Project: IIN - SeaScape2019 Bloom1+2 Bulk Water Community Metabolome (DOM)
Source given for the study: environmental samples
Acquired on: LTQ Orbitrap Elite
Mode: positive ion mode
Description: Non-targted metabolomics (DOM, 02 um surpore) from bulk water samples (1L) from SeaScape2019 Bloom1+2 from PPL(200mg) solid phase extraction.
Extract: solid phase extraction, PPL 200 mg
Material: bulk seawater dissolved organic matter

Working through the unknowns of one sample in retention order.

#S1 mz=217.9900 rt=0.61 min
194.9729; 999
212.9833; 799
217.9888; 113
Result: Reads as inorganic or metal-containing ion. Confidence 0.80.

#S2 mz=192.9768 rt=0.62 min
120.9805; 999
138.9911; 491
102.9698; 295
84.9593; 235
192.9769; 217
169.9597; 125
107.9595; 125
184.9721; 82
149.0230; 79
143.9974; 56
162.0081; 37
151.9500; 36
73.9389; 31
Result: Reads as inorganic or metal-containing ion. Confidence 0.65.

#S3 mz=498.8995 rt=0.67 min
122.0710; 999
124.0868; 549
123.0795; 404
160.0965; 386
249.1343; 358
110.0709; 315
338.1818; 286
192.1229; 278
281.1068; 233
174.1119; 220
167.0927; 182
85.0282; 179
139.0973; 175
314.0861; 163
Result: Probably not a sample metabolite as such: salt cluster ion, C7H3O10F6Na6+. This scan alone may not settle the call. Confidence 0.94.

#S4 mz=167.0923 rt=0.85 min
167.0927; 999 (C7H11N4O+ precursor)
139.0976; 197 (C6H11N4+ loss of CO)
122.0710; 84 (C6H8N3+ loss of CH3NO)
79.0539; 24
140.0815; 23 (C6H10N3O+ loss of HCN)
149.0960; 18
107.0852; 16
139.0766; 14
150.0660; 14 (C7H8N3O+ loss of NH3)
81.0445; 12 (C4H5N2+ loss of C3H6N2O)
121.1008; 11
149.0605; 11
149.0229; 10
125.0594; 9
Result: Tentatively 4-amino-5-formamidomethyl-2-methylpyrimidine, Cc1ncc(CNC=O)c(N)n1 (C7H10N4O, [M+H]+). Confidence 0.64.
Possible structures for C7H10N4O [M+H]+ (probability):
4-amino-5-formamidomethyl-2-methylpyrimidine, Cc1ncc(CNC=O)c(N)n1, p=64%
something else, p=36%

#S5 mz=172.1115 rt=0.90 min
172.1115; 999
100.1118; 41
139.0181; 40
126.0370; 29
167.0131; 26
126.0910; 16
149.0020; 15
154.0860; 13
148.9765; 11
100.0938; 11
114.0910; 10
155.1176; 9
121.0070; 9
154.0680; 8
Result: Best ion formula, uncertain: C12H14N+.

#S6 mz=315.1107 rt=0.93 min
251.0955; 999 (C11H15N4OS+ loss of CH2O2 + H2O)
122.0709; 510 (C6H8N3+ loss of C6H11NO4S)
315.1080; 419 (C12H19N4O4S+ precursor)
269.1060; 378 (C11H17N4O2S+ loss of CH2O2)
139.0975; 303 (C6H11N4+ loss of C6H8O4S)
167.0924; 174 (C7H11N4O+ loss of C5H8O3S)
131.0158; 112 (C5H7O2S+ loss of C7H12N4O2)
210.0690; 106 (C9H12N3OS+ loss of C3H7NO3)
140.0815; 50 (C6H10N3O+ loss of C6H9NO3S)
297.1007; 50 (C12H17N4O3S+ loss of H2O)
138.0660; 36
Result: Best ion formula, uncertain: C12H19N4O4S+. Confidence 0.64.
Possible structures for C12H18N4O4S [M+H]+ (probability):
CC(=C(CCO)S(=O)O)N(C=O)Cc1cnc(C)nc1N, p=12%
something else, p=88%

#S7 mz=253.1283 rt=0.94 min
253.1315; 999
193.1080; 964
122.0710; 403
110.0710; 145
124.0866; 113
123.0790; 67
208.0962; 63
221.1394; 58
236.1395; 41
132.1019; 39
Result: Tentative formulas, best first: C11H17N4O3+ (74% of fragment height). If right, neutral C11H16N4O3, [M+H]+. Assuming C11H17N4O3+: assigned ions: 193.1080 C9H13N4O+, 132.1019 C6H14NO2+, 124.0866 C6H10N3+, 122.0710 C6H8N3+, 110.0710 C5H8N3+. Losses from the precursor: C2H4O2 to 193.1080, C5H7NO3 to 124.0866.

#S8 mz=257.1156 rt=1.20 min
257.1160; 999 (C11H18ClN4O+ precursor)
123.0789; 108 (C6H9N3+•)
122.0711; 107 (C6H8N3+ loss of C5H10ClNO)
124.0867; 77 (C6H10N3+ loss of C5H8ClNO)
240.0894; 27 (C11H15ClN3O+ loss of NH3)
136.0522; 20 (C5H11ClNO+ loss of C6H7N3)
81.0445; 19 (C4H5N2+ loss of C7H13ClN2O)
140.0816; 13 (C6H10N3O+ loss of C5H8ClN)
221.1394; 12
212.0945; 10 (C10H15ClN3+ loss of CH3NO)
239.1054; 9 (C11H16ClN4+ loss of H2O)
214.0737; 9 (C9H13ClN3O+ loss of C2H5N)
165.1130; 7 (C8H13N4+ loss of C3H5ClO)
199.0632; 7 (C9H12ClN2O+ loss of C2H6N2)
Result: Best ion formula, uncertain: C11H18ClN4O+. Confidence 0.51.

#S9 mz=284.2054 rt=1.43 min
239.1487; 999 (C10H23O6+ loss of C2H7N)
133.0856; 821 (C6H13O3+ loss of C6H17NO3)
89.0593; 556 (C4H9O2+ loss of C8H21NO4)
252.0794; 544
177.1120; 167
261.0119; 163
235.0545; 134
123.0790; 122
134.0890; 111
124.0878; 106
151.0968; 102 (C6H15O4+ loss of C6H15NO2)
168.0059; 94
266.1751; 75
90.0629; 72
Result: Likely formula C12H26O6 ([M+NH4]+, ion C12H30NO6+). Confidence 0.75.

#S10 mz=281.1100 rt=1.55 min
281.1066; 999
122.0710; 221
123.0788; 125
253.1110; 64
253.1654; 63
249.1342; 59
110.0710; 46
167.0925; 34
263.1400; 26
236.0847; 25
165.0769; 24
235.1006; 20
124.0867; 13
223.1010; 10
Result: Fragments with one fitting formula: 124.0867 C6H10N3+, 122.0710 C6H8N3+, 110.0710 C5H8N3+.

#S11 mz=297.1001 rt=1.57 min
297.1010; 999 (C12H17N4O3S+ precursor)
122.0709; 607 (C6H8N3+ loss of C6H9NO3S)
279.0905; 302 (C12H15N4O2S+ loss of H2O)
200.0484; 208 (C7H10N3O2S+ loss of C5H7NO)
99.0674; 127
167.0922; 108 (C7H11N4O+ loss of C5H6O2S)
269.1417; 84
269.1065; 67 (C11H17N4O2S+ loss of CO)
98.0596; 66 (C5H8NO+ loss of C7H9N3O2S)
168.0763; 55 (C7H10N3O2+ loss of C5H7NOS)
140.0815; 43 (C6H10N3O+ loss of C6H7NO2S)
172.0535; 43 (C6H10N3OS+ loss of C6H7NO2)
130.0315; 41 (C5H8NOS+ loss of C7H9N3O2)
131.0158; 40 (C5H7O2S+ loss of C7H10N4O)
Result: Best ion formula, uncertain: C12H17N4O3S+. Confidence 0.65.

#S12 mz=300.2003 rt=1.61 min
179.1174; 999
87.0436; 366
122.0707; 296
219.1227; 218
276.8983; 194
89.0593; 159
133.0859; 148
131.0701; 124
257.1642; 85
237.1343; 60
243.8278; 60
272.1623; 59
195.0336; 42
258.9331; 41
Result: Fragments with one fitting formula: 89.0593 C4H9O2+, 87.0436 C4H7O2+.

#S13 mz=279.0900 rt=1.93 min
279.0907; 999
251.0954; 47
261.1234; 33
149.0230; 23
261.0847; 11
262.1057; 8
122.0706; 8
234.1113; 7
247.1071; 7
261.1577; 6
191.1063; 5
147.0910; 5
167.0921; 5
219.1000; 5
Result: Losses from the precursor: CO to 251.0954. Fragments with one fitting formula: 167.0921 C7H11N4O+, 147.0910 C9H11N2+, 122.0706 C6H8N3+.

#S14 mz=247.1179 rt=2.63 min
247.1187; 999 (C12H15N4O2+ precursor)
202.0972; 122 (C11H12N3O+ loss of CH3NO)
219.1236; 120 (C11H15N4O+ loss of CO)
174.1024; 16 (C10H12N3+ loss of C2H3NO2)
199.1132; 11
Result: Likely formula C12H14N4O2 ([M+H]+, ion C12H15N4O2+). Confidence 0.76.

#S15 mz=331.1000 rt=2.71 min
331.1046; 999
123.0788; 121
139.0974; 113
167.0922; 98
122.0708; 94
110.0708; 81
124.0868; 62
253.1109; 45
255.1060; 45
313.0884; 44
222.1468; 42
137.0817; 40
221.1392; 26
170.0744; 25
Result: Tentative formulas, best first: C8H20N4O8P+ (57% of fragment height). Fragments with one fitting formula: 167.0922 C7H11N4O+, 139.0974 C6H11N4+, 137.0817 C6H9N4+, 124.0868 C6H10N3+, 122.0708 C6H8N3+, 110.0708 C5H8N3+.

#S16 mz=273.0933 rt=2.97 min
273.0944; 999 (C10H18NaO7+ precursor)
213.0730; 65 (C8H14NaO5+ loss of C2H4O2)
245.1290; 16
204.1227; 16
114.0910; 15
255.1130; 12
191.0912; 11 (C8H15O5+ loss of C2H3NaO2)
87.0439; 9 (C4H7O2+ loss of C6H11NaO5)
255.1473; 7
115.0948; 7
205.1271; 7
131.0704; 5 (C6H11O3+ loss of C4H7NaO4)
Result: Likely formula C10H18O7 ([M+Na]+, ion C10H18NaO7+). Confidence 0.84.
Possible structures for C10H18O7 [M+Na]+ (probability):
[2-acetyloxy-3-(2,3-dihydroxypropoxy)propyl] acetate, CC(=O)OCC(COCC(O)CO)OC(C)=O, p=17%
[3-(3-acetyloxy-2-hydroxypropoxy)-2-hydroxypropyl] acetate, CC(=O)OCC(O)COCC(O)COC(C)=O, p=7%
something else, p=76%

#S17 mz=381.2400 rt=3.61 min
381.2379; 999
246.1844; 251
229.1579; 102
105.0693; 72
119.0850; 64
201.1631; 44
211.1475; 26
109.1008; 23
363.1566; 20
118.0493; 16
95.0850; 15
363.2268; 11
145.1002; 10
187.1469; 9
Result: Tentative formulas, best first: C17H37N2O5S+ (77% of fragment height). Fragments with one fitting formula: 119.0850 C9H11+, 118.0493 C4H8NO3+, 109.1008 C8H13+, 105.0693 C8H9+, 95.0850 C7H11+.

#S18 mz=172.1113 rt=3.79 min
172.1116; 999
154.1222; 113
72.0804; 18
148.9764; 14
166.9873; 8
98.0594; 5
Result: Fragments with one fitting formula: 72.0804 C4H10N+.

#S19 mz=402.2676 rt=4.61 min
133.0856; 999 (C6H13O3+)
89.0593; 749 (C4H9O2+)
177.1117; 294 (C8H17O4+)
103.0386; 257 (C4H7O3+)
371.2266; 156 (C16H35O9+ loss of CH5N)
87.0437; 78 (C4H7O2+)
107.0699; 70 (C4H11O3+)
131.0700; 67 (C6H11O3+)
147.0648; 48 (C6H11O4+)
327.2007; 44 (C14H31O8+ loss of C3H9NO)
283.1751; 39
175.0962; 37
239.1484; 33
221.1373; 33
Result: Tentatively COCCOCCOCCOCCOCCOCCOCCOCCO (C17H36O9, [M+NH4]+). Confidence 0.57.
Possible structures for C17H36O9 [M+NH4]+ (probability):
COCCOCCOCCOCCOCCOCCOCCOCCO, p=57%
something else, p=43%

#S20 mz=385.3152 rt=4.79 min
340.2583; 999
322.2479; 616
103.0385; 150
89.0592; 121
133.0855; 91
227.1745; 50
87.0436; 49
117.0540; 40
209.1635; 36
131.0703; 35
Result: Tentative formulas, best first: C20H41N4O3+ (90% of fragment height). If right, neutral C20H40N4O3, [M+H]+. Assuming C20H41N4O3+: fragments: 340.2583 C18H34N3O3+, 322.2479 C18H32N3O2+, 227.1745 C12H23N2O2+, 103.0385 C4H7O3+, 87.0436 C4H7O2+. Losses from the precursor: C2H7N to 340.2583.

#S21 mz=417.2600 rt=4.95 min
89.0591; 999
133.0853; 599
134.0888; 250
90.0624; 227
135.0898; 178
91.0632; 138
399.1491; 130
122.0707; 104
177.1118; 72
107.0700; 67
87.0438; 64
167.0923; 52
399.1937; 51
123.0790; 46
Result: Fragments with one fitting formula: 167.0923 C7H11N4O+, 133.0853 C6H13O3+, 122.0707 C6H8N3+, 107.0700 C4H11O3+, 89.0591 C4H9O2+, 87.0438 C4H7O2+.

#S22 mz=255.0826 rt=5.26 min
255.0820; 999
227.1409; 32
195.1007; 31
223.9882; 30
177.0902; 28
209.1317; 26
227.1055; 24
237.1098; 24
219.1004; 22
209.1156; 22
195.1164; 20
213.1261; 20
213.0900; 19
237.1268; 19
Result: Probably not a sample metabolite as such: calcium adduct ion, CaC10H19N2OS+. Confidence 0.54.

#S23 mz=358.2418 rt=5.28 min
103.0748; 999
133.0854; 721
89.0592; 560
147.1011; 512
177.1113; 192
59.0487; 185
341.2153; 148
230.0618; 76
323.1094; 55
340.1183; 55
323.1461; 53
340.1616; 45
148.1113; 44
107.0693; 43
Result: Losses from the precursor: NH3 to 341.2153. Fragments with one fitting formula: 147.1011 C7H15O3+, 133.0854 C6H13O3+, 103.0748 C5H11O2+, 89.0592 C4H9O2+, 59.0487 C3H7O+.

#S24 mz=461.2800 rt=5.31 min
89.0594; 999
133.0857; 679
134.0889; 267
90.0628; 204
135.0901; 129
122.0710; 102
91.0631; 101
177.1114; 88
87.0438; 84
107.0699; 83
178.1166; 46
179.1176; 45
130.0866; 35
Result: Fragments with one fitting formula: 133.0857 C6H13O3+, 122.0710 C6H8N3+, 107.0699 C4H11O3+, 89.0594 C4H9O2+, 87.0438 C4H7O2+.

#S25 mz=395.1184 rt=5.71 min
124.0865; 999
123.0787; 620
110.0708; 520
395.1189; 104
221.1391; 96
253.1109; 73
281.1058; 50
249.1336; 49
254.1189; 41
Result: Tentative formulas, best first: C17H23N4O3S2+ (97% of fragment height); C16H19N4O8+ (76% of fragment height). Fragments with one fitting formula: 124.0865 C6H10N3+, 110.0708 C5H8N3+.

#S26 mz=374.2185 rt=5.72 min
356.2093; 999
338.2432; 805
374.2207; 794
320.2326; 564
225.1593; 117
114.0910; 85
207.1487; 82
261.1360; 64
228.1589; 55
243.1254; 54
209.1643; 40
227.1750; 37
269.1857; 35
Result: Tentative formulas, best first: C18H33ClN3O3+ (100% of fragment height). Losses from the precursor: H2O to 356.2093, HCl to 338.2432. Fragments with one fitting formula: 114.0910 C6H12NO+.

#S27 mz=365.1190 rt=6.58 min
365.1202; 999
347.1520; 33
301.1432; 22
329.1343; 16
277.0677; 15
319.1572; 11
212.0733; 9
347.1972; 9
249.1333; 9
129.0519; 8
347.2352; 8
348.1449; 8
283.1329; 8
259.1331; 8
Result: Best ion formula, uncertain: C16H22NaO8+.

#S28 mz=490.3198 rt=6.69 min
103.0750; 999 (C5H11O2+ (*CCOCCOC))
133.0856; 783 (C6H13O3+)
89.0593; 737 (C4H9O2+)
147.1013; 445 (C7H15O3+ (*CCOCCOCCOC))
59.0488; 243 (C3H7O+)
177.1118; 186 (C8H17O4+)
107.0700; 76 (C4H11O3+ (*OCCOCCO))
87.0436; 66 (C4H7O2+)
117.0908; 39
131.0699; 31
Result: Likely COCCOCCOCCOCCOCCOCCOCCOCCOCCOCCO (C21H44O11, [M+NH4]+). Confidence 0.75.
Possible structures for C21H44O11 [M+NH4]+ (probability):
COCCOCCOCCOCCOCCOCCOCCOCCOCCOCCO, p=75%
something else, p=25%

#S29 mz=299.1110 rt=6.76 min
237.0752; 999 (C12H13O5+ loss of C2H6O2)
193.0492; 789 (C10H9O4+ loss of C4H10O3)
149.0231; 141 (C8H5O3+ loss of C6H14O4)
255.0855; 71 (C12H15O6+ loss of C2H4O)
182.1169; 44
281.1548; 43
253.1588; 36
Result: Tentatively O=C(OCCO)c1ccc(C(=O)OCCOCCO)cc1 (C14H18O7, [M+H]+). Confidence 0.65.
Possible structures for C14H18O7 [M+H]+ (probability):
O=C(OCCO)c1ccc(C(=O)OCCOCCO)cc1, p=65%
something else, p=35%
